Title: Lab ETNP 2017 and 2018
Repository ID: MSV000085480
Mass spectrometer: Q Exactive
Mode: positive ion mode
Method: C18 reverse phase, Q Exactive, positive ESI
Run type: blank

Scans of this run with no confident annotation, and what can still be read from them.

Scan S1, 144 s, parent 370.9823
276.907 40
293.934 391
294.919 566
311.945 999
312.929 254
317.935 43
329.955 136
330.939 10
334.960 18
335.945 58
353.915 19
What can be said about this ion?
Reads as inorganic or metal-containing ion. (p = 0.80)

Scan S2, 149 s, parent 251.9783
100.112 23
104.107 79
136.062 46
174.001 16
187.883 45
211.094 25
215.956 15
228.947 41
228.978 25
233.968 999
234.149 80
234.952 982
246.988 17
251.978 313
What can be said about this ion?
Reads as inorganic or metal-containing ion. (p = 0.80)

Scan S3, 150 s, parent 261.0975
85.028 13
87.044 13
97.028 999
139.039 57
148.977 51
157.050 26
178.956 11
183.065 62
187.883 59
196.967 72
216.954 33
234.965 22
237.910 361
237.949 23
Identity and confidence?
Small ions: 139.039 C7H7O3+, 97.028 C5H5O2+.

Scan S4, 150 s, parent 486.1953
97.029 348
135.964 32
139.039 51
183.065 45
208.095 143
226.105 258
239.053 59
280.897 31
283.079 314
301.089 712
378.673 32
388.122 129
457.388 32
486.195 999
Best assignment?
Small ions: 139.039 C7H7O3+, 97.029 C5H5O2+. Ranked ion formulas (unconfirmed): C20H33NNaO11+, score 0.27.

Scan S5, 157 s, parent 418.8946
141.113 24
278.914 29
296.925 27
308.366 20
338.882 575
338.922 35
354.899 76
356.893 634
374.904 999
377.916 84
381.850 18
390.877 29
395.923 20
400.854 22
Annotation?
Reads as inorganic or metal-containing ion. (p = 0.80)

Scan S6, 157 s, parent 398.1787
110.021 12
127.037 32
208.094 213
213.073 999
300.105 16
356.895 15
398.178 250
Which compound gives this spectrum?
Ranked ion formulas (unconfirmed): C17H29NNaO8+, score 0.44.

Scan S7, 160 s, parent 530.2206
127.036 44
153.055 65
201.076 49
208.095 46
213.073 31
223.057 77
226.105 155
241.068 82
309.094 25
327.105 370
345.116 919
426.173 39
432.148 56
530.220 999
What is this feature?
Ranked ion formulas (unconfirmed): C22H37NNaO12+, score 0.51; C28H36NO7S+, score 0.39. Top candidate: [M+Na]+ of C22H37NO12. Assuming C22H37NNaO12+: assigned ions: 432.148 C16H27NNaO11+, 426.173 C18H29NNaO9+, 345.116 C13H22NaO9+, 327.105 C13H20NaO8+, 241.068 C9H14NaO6+, 226.105 C9H17NNaO4+, 223.057 C9H12NaO5+, 208.095 C9H15NNaO3+, 201.076 C9H13O5+, 153.055 C8H9O3+, 127.036 C4H8NaO3+.

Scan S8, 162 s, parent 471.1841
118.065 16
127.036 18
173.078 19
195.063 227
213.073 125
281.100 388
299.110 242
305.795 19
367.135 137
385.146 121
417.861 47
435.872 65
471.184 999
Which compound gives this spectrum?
Likely CC(O)CC(=O)OC(C)CC(=O)OC(C)CC(=O)OC(C)CC(=O)OC(C)CC(=O)O (C20H32O11, [M+Na]+). Class: Carboxylic acids and derivatives. (p = 0.78).
Possible structures for C20H32O11 [M+Na]+ (probability): CC(O)CC(=O)OC(C)CC(=O)OC(C)CC(=O)OC(C)CC(=O)OC(C)CC(=O)O, p=78% | something else, p=22%
Annotated peaks: m/z 127.036 C4H8NaO3+ | m/z 173.078 C6H14NaO4+ | m/z 195.063 C8H12NaO4+ | m/z 213.073 C8H14NaO5+ | m/z 281.100 C12H18NaO6+ (loss of C8H14O5) | m/z 299.110 C12H20NaO7+ (loss of C8H12O4) | m/z 367.135 C16H24NaO8+ (loss of C4H8O3) | m/z 385.146 C16H26NaO9+ (loss of C4H6O2) | m/z 471.184 C20H32NaO11+ (precursor)
